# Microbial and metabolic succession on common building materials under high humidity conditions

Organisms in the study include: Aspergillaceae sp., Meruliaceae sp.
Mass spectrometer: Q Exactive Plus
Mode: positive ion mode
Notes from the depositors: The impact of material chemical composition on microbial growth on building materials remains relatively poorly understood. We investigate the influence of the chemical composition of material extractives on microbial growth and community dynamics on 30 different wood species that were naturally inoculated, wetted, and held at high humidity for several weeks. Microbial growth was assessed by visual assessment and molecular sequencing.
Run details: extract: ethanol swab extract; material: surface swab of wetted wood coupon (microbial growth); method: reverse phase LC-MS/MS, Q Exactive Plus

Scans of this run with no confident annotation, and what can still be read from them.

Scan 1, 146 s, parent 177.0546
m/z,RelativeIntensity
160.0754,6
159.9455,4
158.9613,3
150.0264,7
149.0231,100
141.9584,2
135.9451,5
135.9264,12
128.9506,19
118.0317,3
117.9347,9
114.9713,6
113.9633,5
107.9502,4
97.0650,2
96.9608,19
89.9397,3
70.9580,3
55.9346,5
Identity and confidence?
Best ion formula, uncertain: C10H9O3+. Possibly formed in the source. Estimated probability 0.78.
Assigned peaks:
- 149.0231 C8H5O3+

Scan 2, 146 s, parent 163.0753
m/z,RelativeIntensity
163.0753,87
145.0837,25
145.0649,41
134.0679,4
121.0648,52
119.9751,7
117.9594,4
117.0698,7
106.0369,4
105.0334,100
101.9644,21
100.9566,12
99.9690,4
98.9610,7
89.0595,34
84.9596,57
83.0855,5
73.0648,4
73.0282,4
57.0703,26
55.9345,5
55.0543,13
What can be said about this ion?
C10H11O2+; most likely C10H10O2 as [M+H]+. No structure assigned. Estimated probability 0.79.
Candidates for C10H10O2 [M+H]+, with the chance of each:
- Benzoylacetone, CC(=O)CC(=O)c1ccccc1, p=0.34
- other, p=0.66
Assigned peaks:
- 55.0543 C4H7+
- 105.0334 C7H5O+
- 117.0698 C9H9+
- 121.0648 C8H9O+
- 145.0649 C10H9O+
- 163.0753 C10H11O2+ precursor

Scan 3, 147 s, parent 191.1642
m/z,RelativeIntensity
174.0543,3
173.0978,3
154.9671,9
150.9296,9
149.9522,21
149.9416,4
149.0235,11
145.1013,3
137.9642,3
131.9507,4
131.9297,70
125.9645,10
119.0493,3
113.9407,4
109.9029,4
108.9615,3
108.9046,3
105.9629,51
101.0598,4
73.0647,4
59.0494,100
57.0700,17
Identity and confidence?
C10H23O3+; most likely C10H22O3 as [M+H]+. No structure assigned. Much of the strong signal is not assigned to this ion.

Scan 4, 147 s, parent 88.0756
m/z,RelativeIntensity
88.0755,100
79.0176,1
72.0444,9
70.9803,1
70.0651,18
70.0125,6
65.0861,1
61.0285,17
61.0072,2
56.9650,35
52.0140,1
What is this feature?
C4H10NO+; most likely C4H9NO as [M+H]+. No structure assigned.

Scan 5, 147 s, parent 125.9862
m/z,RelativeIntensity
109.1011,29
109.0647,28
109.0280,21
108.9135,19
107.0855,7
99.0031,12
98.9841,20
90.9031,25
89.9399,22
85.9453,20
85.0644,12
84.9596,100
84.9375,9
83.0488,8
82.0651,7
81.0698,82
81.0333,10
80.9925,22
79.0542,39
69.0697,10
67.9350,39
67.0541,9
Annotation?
Unknown.

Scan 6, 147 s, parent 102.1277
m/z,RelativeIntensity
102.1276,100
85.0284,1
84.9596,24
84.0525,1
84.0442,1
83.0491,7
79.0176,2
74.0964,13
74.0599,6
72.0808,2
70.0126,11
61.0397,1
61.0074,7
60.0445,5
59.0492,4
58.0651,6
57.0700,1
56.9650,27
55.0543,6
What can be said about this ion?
Ion formula C6H16N+; adduct and structure open.

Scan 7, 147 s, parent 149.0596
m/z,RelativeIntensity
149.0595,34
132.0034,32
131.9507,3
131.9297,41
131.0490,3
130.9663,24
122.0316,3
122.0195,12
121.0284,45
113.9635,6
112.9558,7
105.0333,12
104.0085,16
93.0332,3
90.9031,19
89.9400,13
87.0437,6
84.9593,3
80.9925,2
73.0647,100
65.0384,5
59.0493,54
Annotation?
Ion formula C9H9O2+; adduct and structure open.

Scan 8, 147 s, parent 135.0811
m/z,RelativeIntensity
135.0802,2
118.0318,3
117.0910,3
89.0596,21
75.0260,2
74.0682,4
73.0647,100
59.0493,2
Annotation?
Ion formula C9H11O+; adduct and structure open.

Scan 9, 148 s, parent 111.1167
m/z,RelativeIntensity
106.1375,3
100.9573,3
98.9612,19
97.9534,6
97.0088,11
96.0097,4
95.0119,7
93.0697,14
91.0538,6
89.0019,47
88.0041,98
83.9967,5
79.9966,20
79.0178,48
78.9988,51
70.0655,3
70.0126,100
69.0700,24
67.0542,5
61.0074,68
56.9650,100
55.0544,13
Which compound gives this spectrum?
Best ion formula, uncertain: C8H15+. This scan alone may not settle the call. Much of the strong signal is not assigned to this ion.

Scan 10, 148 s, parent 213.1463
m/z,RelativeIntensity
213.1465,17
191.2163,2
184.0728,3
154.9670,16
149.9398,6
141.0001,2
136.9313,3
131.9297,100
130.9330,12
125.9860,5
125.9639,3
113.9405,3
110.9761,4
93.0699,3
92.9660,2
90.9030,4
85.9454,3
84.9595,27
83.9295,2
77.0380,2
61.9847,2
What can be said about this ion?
Ion formula C10H22NaO3+; adduct and structure open. Another ion of the same compound would help confirm this. Much of the strong signal is not assigned to this ion.

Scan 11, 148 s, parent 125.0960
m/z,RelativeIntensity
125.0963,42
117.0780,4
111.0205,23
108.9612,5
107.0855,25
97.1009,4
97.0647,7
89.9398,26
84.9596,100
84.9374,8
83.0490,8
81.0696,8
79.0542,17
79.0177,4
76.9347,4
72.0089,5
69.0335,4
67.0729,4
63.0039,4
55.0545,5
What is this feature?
Ion formula C8H13O+; adduct and structure open. Much of the strong signal is not assigned to this ion.

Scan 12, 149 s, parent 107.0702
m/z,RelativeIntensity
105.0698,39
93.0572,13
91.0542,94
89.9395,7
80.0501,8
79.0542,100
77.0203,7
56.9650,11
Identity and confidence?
Ion formula C4H11O3+; adduct and structure open. This scan alone may not settle the call. Much of the strong signal is not assigned to this ion.

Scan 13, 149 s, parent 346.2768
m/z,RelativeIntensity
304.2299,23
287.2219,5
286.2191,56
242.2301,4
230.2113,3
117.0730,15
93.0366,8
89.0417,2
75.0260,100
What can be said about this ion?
Neutral losses: C3H6 to 304.2299. Formula candidates: C19H40NO2S+ (score 0.31, explains 78%).

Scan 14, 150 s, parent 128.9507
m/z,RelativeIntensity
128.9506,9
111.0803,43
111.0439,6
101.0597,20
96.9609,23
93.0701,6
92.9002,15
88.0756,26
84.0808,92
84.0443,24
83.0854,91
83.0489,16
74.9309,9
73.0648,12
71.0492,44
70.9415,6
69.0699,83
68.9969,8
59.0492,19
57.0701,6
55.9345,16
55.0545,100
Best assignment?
Unassigned.

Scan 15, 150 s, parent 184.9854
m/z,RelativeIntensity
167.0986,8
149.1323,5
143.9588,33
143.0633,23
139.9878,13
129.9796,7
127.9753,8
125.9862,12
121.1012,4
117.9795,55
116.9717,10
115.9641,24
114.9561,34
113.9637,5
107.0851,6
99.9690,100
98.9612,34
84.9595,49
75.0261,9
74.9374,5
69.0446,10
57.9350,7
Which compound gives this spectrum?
Likely inorganic or metal-containing ion. Estimated probability 0.80.

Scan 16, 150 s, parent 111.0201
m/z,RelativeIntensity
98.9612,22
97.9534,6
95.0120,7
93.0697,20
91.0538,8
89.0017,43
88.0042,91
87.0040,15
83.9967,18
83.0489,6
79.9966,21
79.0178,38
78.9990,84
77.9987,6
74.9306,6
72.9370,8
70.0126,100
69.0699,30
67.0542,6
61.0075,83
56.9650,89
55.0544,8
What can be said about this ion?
Not annotated.

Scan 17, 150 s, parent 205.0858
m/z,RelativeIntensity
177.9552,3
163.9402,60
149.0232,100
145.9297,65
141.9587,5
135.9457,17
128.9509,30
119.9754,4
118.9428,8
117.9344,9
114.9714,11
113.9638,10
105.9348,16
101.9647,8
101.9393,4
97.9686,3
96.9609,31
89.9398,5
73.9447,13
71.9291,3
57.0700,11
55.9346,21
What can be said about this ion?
[M+H-H2O]+ of C12H14O4; best candidate, uncertain: Monobutyl phthalate, CCCCOC(=O)c1ccccc1C(=O)O. Much of the strong signal is not assigned to this ion.

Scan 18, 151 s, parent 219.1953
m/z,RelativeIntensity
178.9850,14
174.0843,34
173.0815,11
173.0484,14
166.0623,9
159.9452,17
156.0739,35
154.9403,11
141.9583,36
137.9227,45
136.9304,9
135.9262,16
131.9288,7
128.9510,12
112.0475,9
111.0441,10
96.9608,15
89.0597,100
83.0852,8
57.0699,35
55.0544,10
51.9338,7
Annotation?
Best ion formula, uncertain: C12H27O3+. Much of the strong signal is not assigned to this ion.

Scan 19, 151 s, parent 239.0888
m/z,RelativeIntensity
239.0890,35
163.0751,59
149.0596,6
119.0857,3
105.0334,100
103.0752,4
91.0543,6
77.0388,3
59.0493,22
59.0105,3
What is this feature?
[M+Na]+ of C10H16O5; best candidate, uncertain: Lactone G (AA-DEG), O=C1CCCCC(=O)OCCOCCO1. Another ion of the same compound would help confirm this. Estimated probability 0.62.
Assigned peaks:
- 59.0493 C3H7O+
- 91.0543 C7H7+
- 103.0752 C5H11O2+
- 105.0334 C7H5O+
- 149.0596 C9H9O2+
- 163.0751 C10H11O2+
- 239.0890 C10H16NaO5+ precursor

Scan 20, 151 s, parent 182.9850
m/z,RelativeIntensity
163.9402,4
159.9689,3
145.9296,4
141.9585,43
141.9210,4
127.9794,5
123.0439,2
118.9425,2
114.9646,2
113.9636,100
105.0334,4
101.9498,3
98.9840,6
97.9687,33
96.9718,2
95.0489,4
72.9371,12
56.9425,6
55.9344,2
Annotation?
Likely inorganic or metal-containing ion. Estimated probability 0.80.

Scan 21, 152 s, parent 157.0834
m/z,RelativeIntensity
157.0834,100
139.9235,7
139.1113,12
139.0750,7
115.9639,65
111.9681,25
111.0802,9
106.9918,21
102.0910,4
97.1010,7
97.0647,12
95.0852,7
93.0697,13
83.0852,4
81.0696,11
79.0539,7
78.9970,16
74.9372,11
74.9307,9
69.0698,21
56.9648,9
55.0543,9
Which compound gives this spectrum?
Best ion formula, uncertain: C6H14NaO3+. Another ion of the same compound would help confirm this. Much of the strong signal is not assigned to this ion.

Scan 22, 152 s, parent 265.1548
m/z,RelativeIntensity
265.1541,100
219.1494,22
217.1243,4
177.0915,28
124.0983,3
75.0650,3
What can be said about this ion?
Best ion formula, uncertain: C14H21N2O3+. Estimated probability 0.89.
Candidates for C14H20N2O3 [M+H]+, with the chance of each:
- Cc1cc2c(cc1CCNC(=O)CCN)OCCO2, p=0.14
- other, p=0.86
Assigned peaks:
- 177.0915 C11H13O2+
- 219.1494 C13H19N2O+
- 265.1541 C14H21N2O3+ precursor
